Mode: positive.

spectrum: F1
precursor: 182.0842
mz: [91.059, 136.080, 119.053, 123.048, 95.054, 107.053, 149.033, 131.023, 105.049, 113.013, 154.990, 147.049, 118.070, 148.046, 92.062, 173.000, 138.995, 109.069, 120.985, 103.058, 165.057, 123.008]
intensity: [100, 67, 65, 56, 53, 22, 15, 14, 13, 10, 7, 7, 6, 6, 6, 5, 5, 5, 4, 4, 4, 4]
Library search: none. Ranked ion formulas (unconfirmed): C6H16NO3S+, score 0.75. Top candidate: [M+H]+ of C6H15NO3S. Under C6H16NO3S+: assigned ions: 147.049 C6H11O2S+, 136.080 C5H14NOS+, 123.048 C4H11O2S+, 119.053 C5H11OS+, 118.070 C5H12NS+, 107.053 C4H11OS+, 91.059 C4H11S+. Losses from the precursor: CH2O2 to 136.080, C2H5NO2 to 107.053. RT 24 s.

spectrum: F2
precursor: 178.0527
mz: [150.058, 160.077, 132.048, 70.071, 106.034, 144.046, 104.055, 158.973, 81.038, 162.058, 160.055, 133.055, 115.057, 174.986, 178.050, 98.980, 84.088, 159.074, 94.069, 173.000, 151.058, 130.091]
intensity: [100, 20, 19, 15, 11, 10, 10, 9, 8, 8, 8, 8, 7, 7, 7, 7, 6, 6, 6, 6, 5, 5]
ann: ["C5H12NO2S+ (CO lost)", null, "C5H10NOS+ (CH2O2 lost)", null, "C3H8NOS+ (C3H4O2 lost)", null, "C4H10NS+ (C2H2O3 lost)", null, null, null, null, null, null, null, null, null, null, null, null, null, null, null]
[M+H]+ of C6H11NO3S; best candidate, uncertain: N-formyl-l-methionine, CSCCC(NC=O)C(=O)O. Estimated probability 0.59. RT 41 s.
Possible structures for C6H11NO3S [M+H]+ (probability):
N-formyl-l-methionine, CSCCC(NC=O)C(=O)O: 0.59
not listed: 0.41

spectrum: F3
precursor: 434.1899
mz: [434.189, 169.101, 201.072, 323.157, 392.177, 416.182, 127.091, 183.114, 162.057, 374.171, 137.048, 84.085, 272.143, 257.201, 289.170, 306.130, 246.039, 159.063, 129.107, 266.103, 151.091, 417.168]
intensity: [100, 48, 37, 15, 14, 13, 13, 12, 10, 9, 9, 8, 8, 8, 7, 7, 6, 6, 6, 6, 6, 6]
ann: ["precursor", null, null, null, null, "C17H30N5O3S2+ (H2O lost)", null, "C9H15N2O2+", "C9H8NO2+", "C15H28N5O2S2+ (C2H4O2 lost)", "C5H5N4O+", null, null, "C12H25N4O2+", null, "C15H20N3O2S+", "C8H12N3O2S2+", null, null, "C9H20N3O2S2+", "C5H15N2OS+", "C17H29N4O4S2+ (NH3 lost)"]
Likely formula C17H31N5O4S2 ([M+H]+, ion C17H32N5O4S2+). A better scan would help confirm this. Estimated probability 0.81. RT 41 s.

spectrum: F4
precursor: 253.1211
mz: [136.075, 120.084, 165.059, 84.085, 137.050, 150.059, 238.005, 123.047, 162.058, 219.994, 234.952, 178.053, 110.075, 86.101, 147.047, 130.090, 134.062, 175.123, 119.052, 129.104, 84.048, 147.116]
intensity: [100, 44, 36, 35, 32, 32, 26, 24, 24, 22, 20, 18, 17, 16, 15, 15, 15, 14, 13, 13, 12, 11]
Tentative composition C12H17N2O4+. The call may need more than this one scan. Much of the strong signal is not assigned to this ion. RT 43 s.

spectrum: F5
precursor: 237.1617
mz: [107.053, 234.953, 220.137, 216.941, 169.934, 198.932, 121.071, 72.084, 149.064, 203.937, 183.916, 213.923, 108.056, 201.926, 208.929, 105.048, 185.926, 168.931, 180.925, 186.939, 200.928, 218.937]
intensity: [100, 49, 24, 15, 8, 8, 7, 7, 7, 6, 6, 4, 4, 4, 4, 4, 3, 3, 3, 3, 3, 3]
Tentative composition C13H21N2O2+. The call may need more than this one scan. Much of the strong signal is not assigned to this ion. RT 94 s.

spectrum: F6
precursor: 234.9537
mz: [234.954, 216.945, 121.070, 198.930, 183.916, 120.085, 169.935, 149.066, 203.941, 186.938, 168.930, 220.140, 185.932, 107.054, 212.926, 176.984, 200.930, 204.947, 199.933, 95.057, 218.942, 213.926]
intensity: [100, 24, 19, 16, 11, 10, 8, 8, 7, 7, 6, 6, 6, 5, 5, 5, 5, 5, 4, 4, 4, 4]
Reads as inorganic or metal-containing ion. Estimated probability 0.80. RT 126 s.

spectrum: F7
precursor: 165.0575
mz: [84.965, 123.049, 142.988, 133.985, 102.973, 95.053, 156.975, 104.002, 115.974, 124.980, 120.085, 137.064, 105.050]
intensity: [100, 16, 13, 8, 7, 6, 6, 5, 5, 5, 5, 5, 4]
Reads as inorganic or metal-containing ion. Estimated probability 0.80. RT 135 s.

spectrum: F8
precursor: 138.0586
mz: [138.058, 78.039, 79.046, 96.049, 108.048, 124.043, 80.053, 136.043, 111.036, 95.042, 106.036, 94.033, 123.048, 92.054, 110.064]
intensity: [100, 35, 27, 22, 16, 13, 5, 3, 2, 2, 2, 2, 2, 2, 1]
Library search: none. Formula: undetermined. Losses from the precursor: CH2O to 108.048, C2H2O to 96.049. RT 137 s.

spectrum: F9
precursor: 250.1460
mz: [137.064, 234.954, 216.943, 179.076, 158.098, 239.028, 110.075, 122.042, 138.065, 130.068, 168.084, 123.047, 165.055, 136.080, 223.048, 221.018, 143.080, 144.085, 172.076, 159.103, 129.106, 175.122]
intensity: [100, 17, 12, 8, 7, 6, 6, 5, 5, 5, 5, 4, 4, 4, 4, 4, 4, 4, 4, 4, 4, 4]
Tentative composition C14H20NO3+. The call may need more than this one scan. Much of the strong signal is not assigned to this ion. RT 143 s.

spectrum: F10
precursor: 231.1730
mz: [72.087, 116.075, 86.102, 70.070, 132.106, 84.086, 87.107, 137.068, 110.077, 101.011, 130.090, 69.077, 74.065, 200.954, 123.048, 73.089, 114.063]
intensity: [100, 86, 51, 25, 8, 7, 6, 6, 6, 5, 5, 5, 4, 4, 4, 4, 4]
Ion formula C11H23N2O3+; adduct and structure open. A better scan would help confirm this. Much of the strong signal is not assigned to this ion. RT 144 s.

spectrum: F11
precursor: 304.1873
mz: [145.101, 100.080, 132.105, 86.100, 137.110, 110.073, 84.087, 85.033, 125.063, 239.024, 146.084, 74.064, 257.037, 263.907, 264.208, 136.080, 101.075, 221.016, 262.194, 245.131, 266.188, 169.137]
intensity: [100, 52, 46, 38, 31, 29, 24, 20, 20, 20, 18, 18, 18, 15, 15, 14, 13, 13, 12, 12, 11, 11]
Tentative composition C13H26N3O5+. Much of the strong signal is not assigned to this ion. RT 146 s.

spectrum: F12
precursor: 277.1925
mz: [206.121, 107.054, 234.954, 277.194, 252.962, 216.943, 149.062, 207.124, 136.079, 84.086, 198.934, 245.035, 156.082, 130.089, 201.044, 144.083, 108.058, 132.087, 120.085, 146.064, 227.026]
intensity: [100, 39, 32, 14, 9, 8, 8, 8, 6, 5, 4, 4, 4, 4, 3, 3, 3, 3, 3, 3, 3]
ann: ["C12H16NO2+ (C4H9N lost)", null, null, "precursor", null, null, "C9H9O2+", null, null, null, null, null, null, null, null, null, null, null, null, null, null]
Tentative composition C16H25N2O2+. Possibly formed in the source. Estimated probability 0.70. RT 152 s.

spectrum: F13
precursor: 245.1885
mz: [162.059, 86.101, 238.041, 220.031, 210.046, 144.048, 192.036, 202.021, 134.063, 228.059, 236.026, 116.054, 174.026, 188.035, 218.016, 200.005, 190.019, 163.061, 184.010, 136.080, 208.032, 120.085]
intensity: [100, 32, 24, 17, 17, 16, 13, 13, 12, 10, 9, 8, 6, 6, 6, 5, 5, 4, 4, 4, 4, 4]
Ion formula C12H25N2O3+; adduct and structure open. A better scan would help confirm this. Much of the strong signal is not assigned to this ion. RT 166 s.

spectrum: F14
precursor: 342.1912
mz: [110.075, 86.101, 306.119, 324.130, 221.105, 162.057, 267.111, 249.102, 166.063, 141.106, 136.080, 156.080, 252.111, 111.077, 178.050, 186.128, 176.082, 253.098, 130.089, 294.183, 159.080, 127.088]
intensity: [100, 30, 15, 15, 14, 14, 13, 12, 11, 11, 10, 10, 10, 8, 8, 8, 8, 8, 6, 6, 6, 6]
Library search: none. Ranked ion formulas (unconfirmed): C17H28NO6+, score 0.34. RT 172 s.

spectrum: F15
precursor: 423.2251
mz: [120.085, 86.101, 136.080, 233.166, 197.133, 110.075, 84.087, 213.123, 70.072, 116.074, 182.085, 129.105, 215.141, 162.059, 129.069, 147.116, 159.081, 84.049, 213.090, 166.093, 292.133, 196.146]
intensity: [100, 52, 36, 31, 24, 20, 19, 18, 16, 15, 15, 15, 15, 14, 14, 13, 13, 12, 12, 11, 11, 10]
Tentative composition C20H31N4O6+. Much of the strong signal is not assigned to this ion. RT 174 s.

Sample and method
Organism or sample type: Mus musculus
Acquired on: impact
Run details: time: day 35 post-infection; treatment: uninfected control; extract: 50% methanol; infection phase: post; health: healthy; method: LC-MS C18 positive ESI, maXis Impact; material: feces; latitude and longitude as deposited: 32.84 N, 117.26 W
